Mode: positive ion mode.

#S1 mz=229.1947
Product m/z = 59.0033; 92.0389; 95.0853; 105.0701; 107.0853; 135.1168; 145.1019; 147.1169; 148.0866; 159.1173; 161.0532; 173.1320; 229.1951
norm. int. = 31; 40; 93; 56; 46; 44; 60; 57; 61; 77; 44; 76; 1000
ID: Tentative composition C17H25+. Confidence 0.78. RT 5.8 min.
Peaks:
- 95.0853 C7H11+
- 105.0701 C8H9+
- 107.0853 C8H11+
- 135.1168 C10H15+
- 145.1019 C11H13+
- 147.1169 C11H15+
- 159.1173 C12H15+
- 173.1320 C13H17+
- 229.1951 C17H25+ (precursor)

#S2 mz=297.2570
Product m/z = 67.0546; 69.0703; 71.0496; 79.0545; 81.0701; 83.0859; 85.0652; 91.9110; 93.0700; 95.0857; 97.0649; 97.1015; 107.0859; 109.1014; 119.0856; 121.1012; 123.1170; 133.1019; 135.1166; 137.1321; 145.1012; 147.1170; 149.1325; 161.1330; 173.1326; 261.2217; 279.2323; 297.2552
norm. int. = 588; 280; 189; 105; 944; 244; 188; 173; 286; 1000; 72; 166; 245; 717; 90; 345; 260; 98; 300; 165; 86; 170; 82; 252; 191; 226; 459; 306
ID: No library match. Formula candidates: C22H33+, score 0.70. Under C22H33+: assigned ions: 173.1326 C13H17+, 161.1330 C12H17+, 149.1325 C11H17+, 147.1170 C11H15+, 145.1012 C11H13+, 137.1321 C10H17+, 135.1166 C10H15+, 133.1019 C10H13+, 123.1170 C9H15+, 121.1012 C9H13+, 119.0856 C9H11+, 109.1014 C8H13+, 107.0859 C8H11+, 97.1015 C7H13+, 95.0857 C7H11+, 93.0700 C7H9+, 83.0859 C6H11+, 81.0701 C6H9+, 79.0545 C6H7+, 69.0703 C5H9+, 67.0546 C5H7+. RT 5.3 min.

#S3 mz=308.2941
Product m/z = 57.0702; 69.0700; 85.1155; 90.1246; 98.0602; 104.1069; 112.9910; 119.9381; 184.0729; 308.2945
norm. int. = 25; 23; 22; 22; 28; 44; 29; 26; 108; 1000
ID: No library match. No confident formula. By mass alone: 104.1069 C5H14NO+, 98.0602 C5H8NO+, 69.0700 C5H9+, 57.0702 C4H9+. Often a marker: 104.1069 (choline); isomers are possible. RT 6.2 min.

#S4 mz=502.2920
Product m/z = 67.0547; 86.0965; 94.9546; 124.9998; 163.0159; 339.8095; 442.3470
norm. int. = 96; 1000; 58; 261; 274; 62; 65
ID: Ion C25H45NO7P+, likely [M+H]+ of C25H44NO7P; structure open. Class: Glycerophospholipids. Confidence 0.76. RT 6.0 min.
Peaks:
- 67.0547 C5H7+
- 86.0965 C5H12N+
- 124.9998 C2H6O4P+
- 163.0159 C5H8O4P+
Ranked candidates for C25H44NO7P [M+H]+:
- C[N+](C)(C)CCOP(=O)([O-])OCC(O)COC(=O)CCCCCCCCCCc1ccccc1 (in silico) 8%
- not listed 92%

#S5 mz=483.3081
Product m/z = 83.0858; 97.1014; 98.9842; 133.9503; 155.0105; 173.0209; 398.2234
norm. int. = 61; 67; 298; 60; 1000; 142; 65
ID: Tentatively the lipid LPG O-17:1 (C23H47O8P, [M+H]+). Confidence 0.54. RT 7.0 min.
Peaks:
- 83.0858 C6H11+
- 97.1014 C7H13+
- 98.9842 H4O4P+
- 155.0105 C3H8O5P+
- 173.0209 C3H10O6P+

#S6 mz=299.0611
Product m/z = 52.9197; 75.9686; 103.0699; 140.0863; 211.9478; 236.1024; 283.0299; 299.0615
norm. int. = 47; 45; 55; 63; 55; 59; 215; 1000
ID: Tentative composition C12H16N2O3PS+. RT 7.6 min.

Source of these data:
Sample origin: Mus musculus
Instrument: Q Exactive
Strain: C57BL/6N
Treatment: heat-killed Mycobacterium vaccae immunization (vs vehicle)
Social defeat: SHC
Setting: chronic disruption of rhythms
Method: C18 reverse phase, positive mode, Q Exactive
Latitude and longitude as deposited: 40.10 N, 107.25 W
Material: feces
Time: day 62
Dataset: ONR Primary - Stool
Keywords: GNPS, stool, sleep, metabolomics
MassIVE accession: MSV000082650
